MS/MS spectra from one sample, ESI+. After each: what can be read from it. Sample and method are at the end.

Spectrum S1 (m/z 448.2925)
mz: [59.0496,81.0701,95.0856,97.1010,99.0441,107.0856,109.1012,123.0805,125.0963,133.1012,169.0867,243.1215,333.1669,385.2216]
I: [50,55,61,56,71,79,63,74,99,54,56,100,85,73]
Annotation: Fragments with one fitting formula: 133.1012 C10H13+, 109.1012 C8H13+, 107.0856 C8H11+, 97.1010 C7H13+, 95.0856 C7H11+, 81.0701 C6H9+, 59.0496 C3H7O+. It comes off at 2.8 min.

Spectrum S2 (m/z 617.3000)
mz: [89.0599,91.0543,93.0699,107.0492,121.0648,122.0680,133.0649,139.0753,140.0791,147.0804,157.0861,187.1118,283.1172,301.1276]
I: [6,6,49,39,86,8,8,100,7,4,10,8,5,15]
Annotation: Ion formula probably C33H45O11+. It comes off at 2.7 min.
Peak assignments: 301.1276 C14H21O7+ | 283.1172 C14H19O6+ | 187.1118 C13H15O+ | 157.0861 C8H13O3+ | 147.0804 C10H11O+ | 139.0753 C8H11O2+ | 133.0649 C9H9O+ | 121.0648 C8H9O+ | 107.0492 C7H7O+ | 93.0699 C7H9+ | 91.0543 C7H7+ | 89.0599 C4H9O2+

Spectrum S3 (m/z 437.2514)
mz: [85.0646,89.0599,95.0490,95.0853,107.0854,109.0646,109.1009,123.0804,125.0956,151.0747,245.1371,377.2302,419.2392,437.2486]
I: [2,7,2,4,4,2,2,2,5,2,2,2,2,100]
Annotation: Ranked ion formulas (unconfirmed): C24H37O7+, score 0.75; C22H38NaO7+, score 0.13. The first would be C24H36O7 as [M+H]+. If C24H37O7+: peaks explained: 377.2302 C22H33O5+, 245.1371 C12H21O5+, 151.0747 C9H11O2+, 125.0956 C8H13O+, 123.0804 C8H11O+, 109.1009 C8H13+, 109.0646 C7H9O+, 107.0854 C8H11+, 95.0853 C7H11+, 95.0490 C6H7O+, 85.0646 C5H9O+. Neutral losses: C2H4O2 to 377.2302. It comes off at 2.7 min.

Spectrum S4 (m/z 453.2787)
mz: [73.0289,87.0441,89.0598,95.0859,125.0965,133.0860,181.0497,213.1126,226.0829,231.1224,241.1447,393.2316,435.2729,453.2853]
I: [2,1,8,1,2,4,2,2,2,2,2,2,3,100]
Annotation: Fragments with one fitting formula: 125.0965 C8H13O+, 95.0859 C7H11+, 89.0598 C4H9O2+, 87.0441 C4H7O2+, 73.0289 C3H5O2+. Often a marker: 89.0598 (polyethylene glycol unit); isomers are possible. It comes off at 2.5 min.

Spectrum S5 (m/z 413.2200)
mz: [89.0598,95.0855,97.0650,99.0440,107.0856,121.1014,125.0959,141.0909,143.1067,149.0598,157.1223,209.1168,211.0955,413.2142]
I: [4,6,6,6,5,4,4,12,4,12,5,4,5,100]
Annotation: Fragments with one fitting formula: 121.1014 C9H13+, 107.0856 C8H11+, 95.0855 C7H11+, 89.0598 C4H9O2+. Often a marker: 89.0598 (polyethylene glycol unit); isomers are possible. It comes off at 2.8 min.

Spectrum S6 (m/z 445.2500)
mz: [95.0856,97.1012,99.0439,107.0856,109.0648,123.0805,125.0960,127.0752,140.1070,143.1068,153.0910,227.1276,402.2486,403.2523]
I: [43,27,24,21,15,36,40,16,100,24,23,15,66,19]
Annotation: Ranked ion formulas (unconfirmed): C25H37N2O3S+, score 0.36. Fragments with one fitting formula: 107.0856 C8H11+, 97.1012 C7H13+, 95.0856 C7H11+. It comes off at 2.6 min.

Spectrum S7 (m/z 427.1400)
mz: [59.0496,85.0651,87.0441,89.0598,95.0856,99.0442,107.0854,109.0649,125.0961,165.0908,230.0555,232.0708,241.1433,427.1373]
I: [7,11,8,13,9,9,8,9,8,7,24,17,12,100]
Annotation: Fragments with one fitting formula: 107.0854 C8H11+, 95.0856 C7H11+, 89.0598 C4H9O2+, 87.0441 C4H7O2+, 59.0496 C3H7O+. Often a marker: 89.0598 (polyethylene glycol unit); isomers are possible. It comes off at 2.5 min.

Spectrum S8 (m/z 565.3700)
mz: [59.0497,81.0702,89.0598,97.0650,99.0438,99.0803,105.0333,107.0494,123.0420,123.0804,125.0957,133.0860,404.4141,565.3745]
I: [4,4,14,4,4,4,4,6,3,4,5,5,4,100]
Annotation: Ranked ion formulas (unconfirmed): C27H53N2O10+, score 0.17; C30H54NaO8+, score 0.14. Fragments with one fitting formula: 89.0598 C4H9O2+, 81.0702 C6H9+, 59.0497 C3H7O+. Often a marker: 89.0598 (polyethylene glycol unit); isomers are possible. It comes off at 2.9 min.

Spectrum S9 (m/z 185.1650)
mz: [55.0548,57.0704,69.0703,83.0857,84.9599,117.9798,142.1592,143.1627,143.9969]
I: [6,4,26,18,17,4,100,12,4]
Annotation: Ion formula probably C10H21N2O+. It comes off at 3.0 min.
Peak assignments: 142.1592 C9H20N+ | 83.0857 C6H11+ | 69.0703 C5H9+ | 55.0548 C4H7+

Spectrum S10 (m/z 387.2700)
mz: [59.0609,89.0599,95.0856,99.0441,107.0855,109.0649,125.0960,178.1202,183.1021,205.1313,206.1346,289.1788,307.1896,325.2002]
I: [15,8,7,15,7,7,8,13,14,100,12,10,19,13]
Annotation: Ion formula probably C20H36N4NaO2+. This scan alone may not settle the call. It comes off at 2.5 min.
Peak assignments: 205.1313 C10H18N2NaO+ | 183.1021 C11H14NNa+• | 178.1202 C9H17NNaO+ | 125.0960 C8H13O+ | 109.0649 C7H9O+ | 107.0855 C8H11+ | 99.0441 C5H7O2+ | 95.0856 C7H11+ | 59.0609 C2H7N2+

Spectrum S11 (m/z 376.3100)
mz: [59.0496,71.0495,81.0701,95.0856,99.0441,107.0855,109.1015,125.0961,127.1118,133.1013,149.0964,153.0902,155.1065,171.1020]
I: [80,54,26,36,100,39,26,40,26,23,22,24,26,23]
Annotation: Fragments with one fitting formula: 133.1013 C10H13+, 109.1015 C8H13+, 107.0855 C8H11+, 95.0856 C7H11+, 81.0701 C6H9+, 71.0495 C4H7O+, 59.0496 C3H7O+. It comes off at 3.0 min.

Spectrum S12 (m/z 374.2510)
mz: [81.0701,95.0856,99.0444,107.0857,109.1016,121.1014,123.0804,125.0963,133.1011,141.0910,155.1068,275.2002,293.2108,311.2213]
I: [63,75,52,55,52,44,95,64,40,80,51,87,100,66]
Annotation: Ion formula probably C19H36NO6+. This scan alone may not settle the call. It comes off at 3.1 min.
Peak assignments: 311.2213 C18H31O4+ | 293.2108 C18H29O3+ | 275.2002 C18H27O2+ | 155.1068 C9H15O2+ | 141.0910 C8H13O2+ | 133.1011 C10H13+ | 125.0963 C8H13O+ | 123.0804 C8H11O+ | 121.1014 C9H13+ | 109.1016 C8H13+ | 107.0857 C8H11+ | 99.0444 C5H7O2+ | 95.0856 C7H11+ | 81.0701 C6H9+

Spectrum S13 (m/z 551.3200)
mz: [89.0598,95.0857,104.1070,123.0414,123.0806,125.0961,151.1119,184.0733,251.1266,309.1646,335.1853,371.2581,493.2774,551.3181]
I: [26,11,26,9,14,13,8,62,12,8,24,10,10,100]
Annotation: Neutral losses: C6H12O6 to 371.2581. Fragments with one fitting formula: 104.1070 C5H14NO+, 95.0857 C7H11+, 89.0598 C4H9O2+. Often a marker: 104.1070 (choline), 89.0598 (polyethylene glycol unit); isomers are possible. It comes off at 2.9 min.

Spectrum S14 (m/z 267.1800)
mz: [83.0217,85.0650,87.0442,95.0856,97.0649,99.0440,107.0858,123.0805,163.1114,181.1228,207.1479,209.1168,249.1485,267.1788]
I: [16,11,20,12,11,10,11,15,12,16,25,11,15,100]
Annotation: Unknown. It comes off at 2.8 min.

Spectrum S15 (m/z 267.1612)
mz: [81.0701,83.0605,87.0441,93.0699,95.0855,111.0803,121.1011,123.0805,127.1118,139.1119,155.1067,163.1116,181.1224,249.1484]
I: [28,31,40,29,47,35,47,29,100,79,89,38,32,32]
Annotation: Fragments with one fitting formula: 121.1011 C9H13+, 95.0855 C7H11+, 93.0699 C7H9+, 87.0441 C4H7O2+, 83.0605 C4H7N2+, 81.0701 C6H9+. It comes off at 2.9 min.

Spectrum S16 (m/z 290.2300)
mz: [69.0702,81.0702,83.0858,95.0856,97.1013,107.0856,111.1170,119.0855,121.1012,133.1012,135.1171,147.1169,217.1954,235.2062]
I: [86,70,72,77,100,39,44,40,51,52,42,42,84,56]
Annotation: Fragments with one fitting formula: 83.0858 C6H11+, 81.0702 C6H9+, 69.0702 C5H9+. It comes off at 3.1 min.

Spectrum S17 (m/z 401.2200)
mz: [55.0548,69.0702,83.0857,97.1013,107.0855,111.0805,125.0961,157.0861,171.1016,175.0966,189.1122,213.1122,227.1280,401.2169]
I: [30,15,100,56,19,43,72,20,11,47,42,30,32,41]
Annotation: Fragments with one fitting formula: 107.0855 C8H11+, 97.1013 C7H13+, 83.0857 C6H11+, 69.0702 C5H9+, 55.0548 C4H7+. It comes off at 2.9 min.

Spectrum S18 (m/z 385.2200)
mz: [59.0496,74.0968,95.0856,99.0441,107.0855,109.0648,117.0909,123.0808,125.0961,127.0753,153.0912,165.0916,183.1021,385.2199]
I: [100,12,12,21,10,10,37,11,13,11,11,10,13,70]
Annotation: Ion formula probably C18H34NaO7+. This ion alone may not settle the call. It comes off at 2.7 min.
Peak assignments: 385.2199 C18H34NaO7+ (precursor) | 183.1021 C10H15O3+ | 165.0916 C10H13O2+ | 153.0912 C9H13O2+ | 127.0753 C7H11O2+ | 125.0961 C8H13O+ | 123.0808 C8H11O+ | 117.0909 C6H13O2+ | 109.0648 C7H9O+ | 107.0855 C8H11+ | 99.0441 C5H7O2+ | 95.0856 C7H11+ | 59.0496 C3H7O+

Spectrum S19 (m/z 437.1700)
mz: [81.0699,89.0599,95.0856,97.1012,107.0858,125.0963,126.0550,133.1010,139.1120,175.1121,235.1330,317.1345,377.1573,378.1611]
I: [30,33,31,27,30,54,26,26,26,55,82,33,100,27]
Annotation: Fragments with one fitting formula: 133.1010 C10H13+, 107.0858 C8H11+, 97.1012 C7H13+, 95.0856 C7H11+, 89.0599 C4H9O2+, 81.0699 C6H9+. Often a marker: 89.0599 (polyethylene glycol unit); isomers are possible. It comes off at 3.1 min.

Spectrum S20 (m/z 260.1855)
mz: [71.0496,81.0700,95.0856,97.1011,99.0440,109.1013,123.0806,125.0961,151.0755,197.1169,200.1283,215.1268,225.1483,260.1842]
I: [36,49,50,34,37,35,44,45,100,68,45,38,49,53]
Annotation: Composition C13H26NO4+; not identified further. It comes off at 2.6 min.
Peak assignments: 260.1842 C13H26NO4+ (precursor) | 225.1483 C13H21O3+ | 215.1268 C11H19O4+ | 200.1283 C10H18NO3+ | 197.1169 C11H17O3+ | 125.0961 C8H13O+ | 123.0806 C8H11O+ | 109.1013 C8H13+ | 99.0440 C5H7O2+ | 97.1011 C7H13+ | 95.0856 C7H11+ | 81.0700 C6H9+ | 71.0496 C4H7O+

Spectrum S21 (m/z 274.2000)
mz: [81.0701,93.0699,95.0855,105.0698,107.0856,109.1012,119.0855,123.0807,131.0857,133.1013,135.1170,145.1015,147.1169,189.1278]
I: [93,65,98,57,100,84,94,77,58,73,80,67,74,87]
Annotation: Ion formula probably C14H28NO4+. It comes off at 2.8 min.
Peak assignments: 189.1278 C13H17O+ | 147.1169 C11H15+ | 145.1015 C11H13+ | 135.1170 C10H15+ | 133.1013 C10H13+ | 131.0857 C10H11+ | 123.0807 C8H11O+ | 119.0855 C9H11+ | 109.1012 C8H13+ | 107.0856 C8H11+ | 105.0698 C8H9+ | 95.0855 C7H11+ | 93.0699 C7H9+ | 81.0701 C6H9+

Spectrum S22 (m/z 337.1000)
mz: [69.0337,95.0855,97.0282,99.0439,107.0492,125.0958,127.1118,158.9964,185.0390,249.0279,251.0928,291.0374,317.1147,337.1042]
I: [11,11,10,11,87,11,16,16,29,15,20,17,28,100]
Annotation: Fragments with one fitting formula: 95.0855 C7H11+. It comes off at 2.6 min.

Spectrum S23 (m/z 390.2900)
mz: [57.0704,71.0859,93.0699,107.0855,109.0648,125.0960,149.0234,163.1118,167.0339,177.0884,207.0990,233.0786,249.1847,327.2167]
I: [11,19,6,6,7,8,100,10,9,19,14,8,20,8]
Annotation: Fragments with one fitting formula: 107.0855 C8H11+, 93.0699 C7H9+, 71.0859 C5H11+, 57.0704 C4H9+. It comes off at 2.9 min.

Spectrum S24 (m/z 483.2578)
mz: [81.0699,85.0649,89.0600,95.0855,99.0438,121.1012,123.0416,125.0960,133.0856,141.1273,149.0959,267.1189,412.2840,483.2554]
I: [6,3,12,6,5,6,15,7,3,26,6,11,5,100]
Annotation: Ranked ion formulas (unconfirmed): C23H40NaO9+, score 0.09. Fragments with one fitting formula: 121.1012 C9H13+, 95.0855 C7H11+, 89.0600 C4H9O2+, 81.0699 C6H9+. Often a marker: 89.0600 (polyethylene glycol unit); isomers are possible. It comes off at 3.0 min.

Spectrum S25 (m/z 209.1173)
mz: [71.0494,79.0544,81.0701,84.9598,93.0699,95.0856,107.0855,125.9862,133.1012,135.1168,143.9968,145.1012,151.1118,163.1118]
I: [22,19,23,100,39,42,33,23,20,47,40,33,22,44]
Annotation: Composition C12H17O3+; not identified further. It comes off at 2.7 min.
Peak assignments: 163.1118 C11H15O+ | 151.1118 C10H15O+ | 145.1012 C11H13+ | 135.1168 C10H15+ | 133.1012 C10H13+ | 107.0855 C8H11+ | 95.0856 C7H11+ | 93.0699 C7H9+ | 81.0701 C6H9+ | 79.0544 C6H7+ | 71.0494 C4H7O+

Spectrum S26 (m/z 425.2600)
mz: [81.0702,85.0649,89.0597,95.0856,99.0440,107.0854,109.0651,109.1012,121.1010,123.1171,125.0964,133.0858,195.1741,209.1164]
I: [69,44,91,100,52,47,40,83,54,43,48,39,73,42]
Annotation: Fragments with one fitting formula: 123.1171 C9H15+, 121.1010 C9H13+, 109.1012 C8H13+, 107.0854 C8H11+, 95.0856 C7H11+, 89.0597 C4H9O2+, 81.0702 C6H9+. Often a marker: 89.0597 (polyethylene glycol unit); isomers are possible. It comes off at 3.0 min.

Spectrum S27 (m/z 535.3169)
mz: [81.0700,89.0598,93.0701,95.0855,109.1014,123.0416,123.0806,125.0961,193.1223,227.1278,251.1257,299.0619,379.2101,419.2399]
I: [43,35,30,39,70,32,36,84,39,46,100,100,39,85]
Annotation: Fragments with one fitting formula: 109.1014 C8H13+, 95.0855 C7H11+, 93.0701 C7H9+, 89.0598 C4H9O2+, 81.0700 C6H9+. Often a marker: 89.0598 (polyethylene glycol unit); isomers are possible. It comes off at 2.9 min.

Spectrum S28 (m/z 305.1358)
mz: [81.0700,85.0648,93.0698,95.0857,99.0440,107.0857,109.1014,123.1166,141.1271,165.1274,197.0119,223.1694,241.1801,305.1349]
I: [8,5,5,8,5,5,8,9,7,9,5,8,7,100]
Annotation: Ion formula probably C15H22NaO5+. It comes off at 2.6 min.
Peak assignments: 305.1349 C15H22NaO5+ (precursor) | 165.1274 C11H17O+ | 141.1271 C9H17O+ | 123.1166 C9H15+ | 109.1014 C8H13+ | 107.0857 C8H11+ | 99.0440 C5H7O2+ | 95.0857 C7H11+ | 93.0698 C7H9+ | 85.0648 C5H9O+ | 81.0700 C6H9+

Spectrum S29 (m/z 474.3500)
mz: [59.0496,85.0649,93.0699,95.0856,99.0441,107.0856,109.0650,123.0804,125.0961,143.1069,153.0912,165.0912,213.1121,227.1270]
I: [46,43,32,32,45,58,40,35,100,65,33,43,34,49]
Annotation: Fragments with one fitting formula: 107.0856 C8H11+, 95.0856 C7H11+, 93.0699 C7H9+, 59.0496 C3H7O+. It comes off at 2.9 min.

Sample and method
Species: Homo sapiens
Mass spectrometer: Q Exactive
Study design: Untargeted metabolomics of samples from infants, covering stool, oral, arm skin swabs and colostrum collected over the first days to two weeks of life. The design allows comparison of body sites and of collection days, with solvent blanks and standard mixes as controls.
Extract: ethanol-water (9:1)
Material: oral cavity swab
Time: day 7
Method: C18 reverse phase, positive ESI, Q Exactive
